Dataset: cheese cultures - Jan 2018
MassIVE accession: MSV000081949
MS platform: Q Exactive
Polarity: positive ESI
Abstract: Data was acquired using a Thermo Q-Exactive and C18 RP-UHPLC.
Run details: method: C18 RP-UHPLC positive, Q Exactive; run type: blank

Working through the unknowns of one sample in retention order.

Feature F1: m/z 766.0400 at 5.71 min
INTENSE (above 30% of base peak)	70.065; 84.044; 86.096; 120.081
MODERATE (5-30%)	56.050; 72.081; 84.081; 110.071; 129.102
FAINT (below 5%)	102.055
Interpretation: Fragments with one fitting formula: 86.096 C5H12N+, 84.081 C5H10N+, 72.081 C4H10N+, 70.065 C4H8N+, 56.050 C3H6N+. No confident formula. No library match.

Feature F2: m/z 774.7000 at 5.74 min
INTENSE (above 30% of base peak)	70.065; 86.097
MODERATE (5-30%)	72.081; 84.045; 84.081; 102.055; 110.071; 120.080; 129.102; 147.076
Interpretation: Fragments with one fitting formula: 102.055 C4H8NO2+, 86.097 C5H12N+, 84.081 C5H10N+, 72.081 C4H10N+, 70.065 C4H8N+. No confident formula. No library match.

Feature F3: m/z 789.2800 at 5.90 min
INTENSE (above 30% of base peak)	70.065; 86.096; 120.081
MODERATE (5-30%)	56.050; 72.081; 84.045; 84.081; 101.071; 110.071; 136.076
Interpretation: Fragments with one fitting formula: 101.071 C4H9N2O+, 86.096 C5H12N+, 84.081 C5H10N+, 72.081 C4H10N+, 70.065 C4H8N+, 56.050 C3H6N+. No confident formula. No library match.

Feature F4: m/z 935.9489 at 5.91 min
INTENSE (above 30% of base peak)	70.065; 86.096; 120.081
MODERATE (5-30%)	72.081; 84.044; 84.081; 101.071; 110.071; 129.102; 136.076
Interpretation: Fragments with one fitting formula: 101.071 C4H9N2O+, 86.096 C5H12N+, 84.081 C5H10N+, 72.081 C4H10N+, 70.065 C4H8N+. No confident formula. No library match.

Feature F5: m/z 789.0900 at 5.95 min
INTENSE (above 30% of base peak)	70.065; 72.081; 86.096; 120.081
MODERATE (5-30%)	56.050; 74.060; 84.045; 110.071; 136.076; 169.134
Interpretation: Fragments with one fitting formula: 86.096 C5H12N+, 74.060 C3H8NO+, 72.081 C4H10N+, 70.065 C4H8N+, 56.050 C3H6N+. No confident formula. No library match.

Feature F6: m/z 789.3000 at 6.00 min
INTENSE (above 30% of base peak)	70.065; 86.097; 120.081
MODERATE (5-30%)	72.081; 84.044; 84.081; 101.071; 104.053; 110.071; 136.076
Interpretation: Fragments with one fitting formula: 101.071 C4H9N2O+, 86.097 C5H12N+, 84.081 C5H10N+, 72.081 C4H10N+, 70.065 C4H8N+. No confident formula. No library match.

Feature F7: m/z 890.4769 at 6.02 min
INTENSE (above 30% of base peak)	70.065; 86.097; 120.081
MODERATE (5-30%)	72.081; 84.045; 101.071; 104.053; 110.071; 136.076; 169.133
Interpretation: Fragments with one fitting formula: 101.071 C4H9N2O+, 86.097 C5H12N+, 72.081 C4H10N+, 70.065 C4H8N+. No confident formula. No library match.

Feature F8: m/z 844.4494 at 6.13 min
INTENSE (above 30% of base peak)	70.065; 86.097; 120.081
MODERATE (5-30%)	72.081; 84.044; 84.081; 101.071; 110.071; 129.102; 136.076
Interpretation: Fragments with one fitting formula: 101.071 C4H9N2O+, 86.097 C5H12N+, 84.081 C5H10N+, 72.081 C4H10N+, 70.065 C4H8N+. No confident formula. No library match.

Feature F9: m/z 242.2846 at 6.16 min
INTENSE (above 30% of base peak)	242.284 [C16H36N+ precursor]
MODERATE (5-30%)	57.070 [C4H9+]; 71.086 [C5H11+]; 226.081
FAINT (below 5%)	70.986; 80.948; 87.885; 130.159 [C8H20N+]; 151.038; 172.941
Interpretation: Composition C16H36N+; not identified further. This scan alone may not settle the call. Estimated probability 0.98.

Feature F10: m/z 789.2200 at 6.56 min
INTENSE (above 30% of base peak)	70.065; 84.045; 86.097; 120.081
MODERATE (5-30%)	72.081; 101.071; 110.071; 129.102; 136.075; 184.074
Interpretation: Fragments with one fitting formula: 101.071 C4H9N2O+, 86.097 C5H12N+, 72.081 C4H10N+, 70.065 C4H8N+. No confident formula. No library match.

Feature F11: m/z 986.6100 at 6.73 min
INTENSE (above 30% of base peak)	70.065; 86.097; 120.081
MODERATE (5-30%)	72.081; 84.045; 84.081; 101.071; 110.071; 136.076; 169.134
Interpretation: Fragments with one fitting formula: 101.071 C4H9N2O+, 86.097 C5H12N+, 84.081 C5H10N+, 72.081 C4H10N+, 70.065 C4H8N+. No confident formula. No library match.

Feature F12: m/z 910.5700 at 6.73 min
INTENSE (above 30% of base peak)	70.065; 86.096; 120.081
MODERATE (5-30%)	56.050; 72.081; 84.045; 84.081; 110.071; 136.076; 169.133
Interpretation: Fragments with one fitting formula: 86.096 C5H12N+, 84.081 C5H10N+, 72.081 C4H10N+, 70.065 C4H8N+, 56.050 C3H6N+. No confident formula. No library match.

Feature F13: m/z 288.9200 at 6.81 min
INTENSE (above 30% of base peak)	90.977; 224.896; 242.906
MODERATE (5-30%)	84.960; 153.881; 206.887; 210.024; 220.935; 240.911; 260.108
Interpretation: Reads as inorganic or metal-containing ion. This scan alone may not settle the call. Estimated probability 0.69.

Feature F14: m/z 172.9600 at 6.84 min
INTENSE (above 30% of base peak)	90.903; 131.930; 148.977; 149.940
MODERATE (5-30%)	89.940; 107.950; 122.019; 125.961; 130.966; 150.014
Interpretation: Reads as inorganic or metal-containing ion. Estimated probability 0.80.

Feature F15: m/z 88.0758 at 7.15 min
INTENSE (above 30% of base peak)	70.065 [C4H8N+]; 88.076 [C4H10NO+ precursor]
FAINT (below 5%)	59.061; 60.045 [C2H6NO+]; 72.998
Interpretation: Composition C4H10NO+; not identified further. Estimated probability 0.92.
Candidates, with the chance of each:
Diethanolamine, OCCNCCO as [M+H-H2O]+ 0.28
1,2-dimethylaziridin-2-ol, CN1CC1(C)O as [M+H]+ 0.05
2-(1-Aziridinyl)ethanol, OCCN1CC1 as [M+H]+ 0.04
none of these 0.63

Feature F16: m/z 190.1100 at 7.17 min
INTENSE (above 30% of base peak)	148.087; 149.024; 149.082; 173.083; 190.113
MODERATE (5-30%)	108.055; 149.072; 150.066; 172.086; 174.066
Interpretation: Tentative composition C9H12N5+. This scan alone may not settle the call.

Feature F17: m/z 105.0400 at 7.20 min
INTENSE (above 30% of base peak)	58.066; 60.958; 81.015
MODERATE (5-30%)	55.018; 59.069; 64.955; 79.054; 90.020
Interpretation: No confident formula. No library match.

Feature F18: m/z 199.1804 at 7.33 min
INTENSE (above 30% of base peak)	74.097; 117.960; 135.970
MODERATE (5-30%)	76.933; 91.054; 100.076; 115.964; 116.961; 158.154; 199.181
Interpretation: Tentative composition C11H23N2O+. Some main peaks are unassigned, so the spectrum may be mixed.

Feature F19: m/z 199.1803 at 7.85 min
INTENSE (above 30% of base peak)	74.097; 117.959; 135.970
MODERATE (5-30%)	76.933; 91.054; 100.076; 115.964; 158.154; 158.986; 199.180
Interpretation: Tentative composition C11H23N2O+. Some main peaks are unassigned, so the spectrum may be mixed.

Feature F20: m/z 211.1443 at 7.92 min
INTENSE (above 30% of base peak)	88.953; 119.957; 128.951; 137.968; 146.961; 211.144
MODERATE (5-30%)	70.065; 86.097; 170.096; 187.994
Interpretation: Tentative composition C11H19N2O2+. Some main peaks are unassigned, so the spectrum may be mixed.

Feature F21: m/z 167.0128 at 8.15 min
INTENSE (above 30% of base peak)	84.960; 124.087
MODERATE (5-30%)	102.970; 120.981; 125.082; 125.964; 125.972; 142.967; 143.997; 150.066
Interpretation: Probably not a sample metabolite as such: calcium adduct ion, CaC5H7N2O2+. Estimated probability 0.89.

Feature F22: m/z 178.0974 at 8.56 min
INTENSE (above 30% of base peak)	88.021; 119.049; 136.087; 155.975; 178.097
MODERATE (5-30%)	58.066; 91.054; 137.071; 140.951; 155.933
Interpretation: Tentative composition C9H12N3O+. This spectrum alone may not be enough to confirm it.

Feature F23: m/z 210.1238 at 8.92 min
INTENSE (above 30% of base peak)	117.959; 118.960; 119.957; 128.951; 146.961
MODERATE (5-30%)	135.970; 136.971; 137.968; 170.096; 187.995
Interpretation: No confident formula. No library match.

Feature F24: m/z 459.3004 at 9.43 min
INTENSE (above 30% of base peak)	235.052; 291.114 [C16H20O3P+]; 347.177 [C20H28O3P+]
MODERATE (5-30%)	57.070 [C4H9+]; 348.182; 403.240 [C24H36O3P+]
FAINT (below 5%)	101.956; 239.268; 449.410; 451.038
Interpretation: Likely formula C28H43O3P ([M+H]+, ion C28H44O3P+). Class: Benzene and substituted derivatives. Estimated probability 0.88.
Candidates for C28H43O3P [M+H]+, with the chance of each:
bis(2,4-ditert-butylphenyl) hydrogen phosphite, CC(C)(C)c1ccc(OP(O)Oc2ccc(C(C)(C)C)cc2C(C)(C)C)c(C(C)(C)C)c1 0.49
bis(3,5-ditert-butylphenyl) hydrogen phosphite, CC(C)(C)c1cc(OP(O)Oc2cc(C(C)(C)C)cc(C(C)(C)C)c2)cc(C(C)(C)C)c1 0.03
bis(3,4-ditert-butylphenyl) hydrogen phosphite, CC(C)(C)c1ccc(OP(O)Oc2ccc(C(C)(C)C)c(C(C)(C)C)c2)cc1C(C)(C)C 0.03
none of these 0.45

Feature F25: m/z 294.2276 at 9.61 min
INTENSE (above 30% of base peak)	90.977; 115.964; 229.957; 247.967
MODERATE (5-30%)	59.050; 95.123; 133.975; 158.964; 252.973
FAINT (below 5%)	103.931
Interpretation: Reads as inorganic or metal-containing ion. Estimated probability 0.80.

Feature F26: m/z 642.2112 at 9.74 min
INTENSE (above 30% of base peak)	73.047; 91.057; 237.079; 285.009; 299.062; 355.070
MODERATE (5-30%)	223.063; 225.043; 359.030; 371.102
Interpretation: Reads as siloxane background ion. Estimated probability 0.95.

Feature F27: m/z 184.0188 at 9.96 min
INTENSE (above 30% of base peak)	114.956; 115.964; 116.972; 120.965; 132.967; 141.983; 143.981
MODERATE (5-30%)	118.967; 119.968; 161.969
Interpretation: Reads as inorganic or metal-containing ion. Estimated probability 0.80.

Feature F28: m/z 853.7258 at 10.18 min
INTENSE (above 30% of base peak)	57.070 [C4H9+]; 67.055 [C5H7+]; 71.086 [C5H11+]; 81.070 [C6H9+]; 83.086 [C6H11+]; 85.101 [C6H13+]; 91.058; 95.086 [C7H11+]; 109.101 [C8H13+]; 853.725 [C53H98NaO6+ precursor]
Interpretation: Likely formula C53H98O6 ([M+Na]+, ion C53H98NaO6+). Estimated probability 0.90.

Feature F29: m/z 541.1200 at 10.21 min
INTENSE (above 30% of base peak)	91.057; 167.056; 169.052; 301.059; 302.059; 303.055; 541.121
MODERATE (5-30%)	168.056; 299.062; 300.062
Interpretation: No confident formula. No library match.

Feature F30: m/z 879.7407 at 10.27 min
INTENSE (above 30% of base peak)	57.070 [C4H9+]; 67.055 [C5H7+]; 69.070 [C5H9+]; 71.086 [C5H11+]; 81.070 [C6H9+]; 83.086 [C6H11+]; 93.070 [C7H9+]; 95.085 [C7H11+]; 97.101 [C7H13+]; 109.101 [C8H13+]
Interpretation: Likely formula C55H100O6 ([M+Na]+, ion C55H100NaO6+). Estimated probability 0.86.
